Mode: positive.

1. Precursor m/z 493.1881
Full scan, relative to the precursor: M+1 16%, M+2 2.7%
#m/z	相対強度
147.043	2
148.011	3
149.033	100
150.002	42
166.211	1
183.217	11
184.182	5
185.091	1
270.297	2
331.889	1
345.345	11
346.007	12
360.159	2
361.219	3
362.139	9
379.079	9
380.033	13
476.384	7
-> Tentative formulas, best first: C24H28F3N4O2S+, score 0.24. Eluted at 12.2 min. Collision energy 35.

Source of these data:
Listed for the study as a whole: Petroselinum crispum, blank sample
Acquired on: LTQ-FT (Thermo Fisher Scientific)
Sample: tissue: shoot; treatment: greenhouse grown, 15N labeled; cultivar: Paramount
Project: LC-MS analysis of parsley
Accession: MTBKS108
